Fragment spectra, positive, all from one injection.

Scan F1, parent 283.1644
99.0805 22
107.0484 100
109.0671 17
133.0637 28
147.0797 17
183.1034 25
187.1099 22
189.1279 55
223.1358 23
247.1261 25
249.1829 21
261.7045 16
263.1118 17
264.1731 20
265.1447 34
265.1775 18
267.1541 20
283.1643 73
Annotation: Unassigned. Retention 3.7 min.

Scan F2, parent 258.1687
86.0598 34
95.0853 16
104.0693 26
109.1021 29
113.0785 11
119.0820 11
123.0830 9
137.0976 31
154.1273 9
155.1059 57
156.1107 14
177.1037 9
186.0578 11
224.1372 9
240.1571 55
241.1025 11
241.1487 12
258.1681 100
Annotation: Composition C13H24NO4+; not identified further. A better scan would help confirm this. Retention 3.8 min.

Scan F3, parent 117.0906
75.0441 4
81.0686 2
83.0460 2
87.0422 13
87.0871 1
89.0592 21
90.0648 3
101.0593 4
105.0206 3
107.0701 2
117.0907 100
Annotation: Ion C6H13O2+, likely [M+H]+ of C6H12O2; structure open. A better scan would help confirm this. Retention 3.8 min.
Peaks:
  75.0441 C3H7O2+ (loss of C3H6)
  89.0592 C4H9O2+ (loss of C2H4)
  101.0593 C5H9O2+ (loss of CH4)
  117.0907 C6H13O2+ precursor
Possible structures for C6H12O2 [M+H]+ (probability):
  hexanoate, CCCCCC(=O)O 25%
  2-Methylvaleric Acid, CCCC(C)C(=O)O 9%
  CCC(C)CC(=O)O 6%
  2-ethylbutyric acid, CCC(CC)C(=O)O 5%
  4-Methylvaleric acid, CC(C)CCC(=O)O 5%
  not listed 50%

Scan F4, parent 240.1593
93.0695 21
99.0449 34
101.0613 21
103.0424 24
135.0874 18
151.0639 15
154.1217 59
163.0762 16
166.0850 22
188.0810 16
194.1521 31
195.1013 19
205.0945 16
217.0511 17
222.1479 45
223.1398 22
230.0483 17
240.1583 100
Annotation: Ion C13H22NO3+, likely [M+H]+ of C13H21NO3; structure open. Retention 3.8 min.

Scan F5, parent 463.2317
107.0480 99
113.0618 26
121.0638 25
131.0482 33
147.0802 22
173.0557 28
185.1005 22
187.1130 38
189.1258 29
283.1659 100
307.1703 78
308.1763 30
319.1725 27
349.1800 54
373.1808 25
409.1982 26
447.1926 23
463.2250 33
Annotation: Ion formula probably C25H35O8+. Retention 3.8 min.

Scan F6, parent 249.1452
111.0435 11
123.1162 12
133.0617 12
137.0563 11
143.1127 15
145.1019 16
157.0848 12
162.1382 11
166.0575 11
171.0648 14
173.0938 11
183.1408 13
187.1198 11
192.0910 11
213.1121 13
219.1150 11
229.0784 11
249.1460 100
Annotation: Ion formula probably C13H22NaO3+. A better scan would help confirm this. Retention 3.8 min.

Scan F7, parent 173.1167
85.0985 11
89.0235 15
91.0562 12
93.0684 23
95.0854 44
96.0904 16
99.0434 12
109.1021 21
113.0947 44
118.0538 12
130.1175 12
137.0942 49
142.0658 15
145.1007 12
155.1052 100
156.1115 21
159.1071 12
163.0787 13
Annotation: Composition C9H17O3+; not identified further. A better scan would help confirm this. Retention 3.8 min.

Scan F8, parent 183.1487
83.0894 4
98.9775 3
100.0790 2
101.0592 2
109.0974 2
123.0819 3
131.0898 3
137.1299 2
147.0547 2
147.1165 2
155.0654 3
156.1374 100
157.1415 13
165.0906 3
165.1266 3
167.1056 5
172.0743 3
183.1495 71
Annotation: Ion C10H19N2O+, likely [M+H]+ of C10H18N2O; structure open. A better scan would help confirm this. Retention 3.8 min.
Peaks:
  156.1374 C9H18NO+ (loss of HCN)
  183.1495 C10H19N2O+ precursor

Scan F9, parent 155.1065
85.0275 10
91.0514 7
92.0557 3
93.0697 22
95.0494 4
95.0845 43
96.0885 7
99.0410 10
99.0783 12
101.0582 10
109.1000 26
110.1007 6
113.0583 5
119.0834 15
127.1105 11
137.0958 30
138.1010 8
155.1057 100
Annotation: Composition C9H15O2+; not identified further. A better scan would help confirm this. Retention 3.8 min.

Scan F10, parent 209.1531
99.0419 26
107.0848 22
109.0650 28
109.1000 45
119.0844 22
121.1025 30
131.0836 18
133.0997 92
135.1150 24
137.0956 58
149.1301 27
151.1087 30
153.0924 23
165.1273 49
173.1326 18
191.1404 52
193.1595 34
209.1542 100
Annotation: Composition C13H21O2+; not identified further. A better scan would help confirm this. Retention 3.8 min.

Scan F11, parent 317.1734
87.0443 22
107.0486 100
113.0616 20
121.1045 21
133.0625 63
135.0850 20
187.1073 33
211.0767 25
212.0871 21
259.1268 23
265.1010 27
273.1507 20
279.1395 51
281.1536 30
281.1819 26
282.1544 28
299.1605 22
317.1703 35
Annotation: Ion formula probably C17H26NaO4+. Retention 3.8 min.

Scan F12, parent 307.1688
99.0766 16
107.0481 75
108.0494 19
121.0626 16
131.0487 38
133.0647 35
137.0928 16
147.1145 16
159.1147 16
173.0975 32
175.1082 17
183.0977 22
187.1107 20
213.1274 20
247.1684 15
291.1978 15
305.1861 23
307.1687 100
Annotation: Ion formula probably C21H23O2+. Possibly formed in the source. Retention 3.9 min.

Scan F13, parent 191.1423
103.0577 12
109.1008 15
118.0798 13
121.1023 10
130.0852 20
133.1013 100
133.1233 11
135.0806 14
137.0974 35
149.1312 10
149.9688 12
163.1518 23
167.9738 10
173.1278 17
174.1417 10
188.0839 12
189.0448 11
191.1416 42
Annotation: Ion formula probably C13H19O+. Retention 3.9 min.

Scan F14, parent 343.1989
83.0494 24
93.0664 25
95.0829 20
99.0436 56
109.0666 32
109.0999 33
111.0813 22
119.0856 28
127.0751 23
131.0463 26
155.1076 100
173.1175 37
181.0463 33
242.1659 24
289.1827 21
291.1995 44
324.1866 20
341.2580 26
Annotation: Ion formula probably C15H27N4O5+. The call may need more than this one scan. Retention 3.9 min.

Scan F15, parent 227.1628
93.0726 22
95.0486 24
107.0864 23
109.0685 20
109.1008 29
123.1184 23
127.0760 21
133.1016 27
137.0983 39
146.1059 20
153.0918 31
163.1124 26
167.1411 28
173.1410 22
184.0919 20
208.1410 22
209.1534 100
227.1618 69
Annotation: Losses from the precursor: C2H4O2 to 167.1411. Low-mass fragments fit 153.0918 C9H13O2+, 109.1008 C8H13+. Retention 3.9 min.

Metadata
Listed for the study as a whole: Homo sapiens, environmental samples
Acquired on: maXis
Preparation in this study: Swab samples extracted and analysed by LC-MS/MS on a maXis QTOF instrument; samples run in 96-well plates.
Material: house wall surface
Study: Amazon skin and environmental samples
Keywords: Amazon, skin, environment
Repository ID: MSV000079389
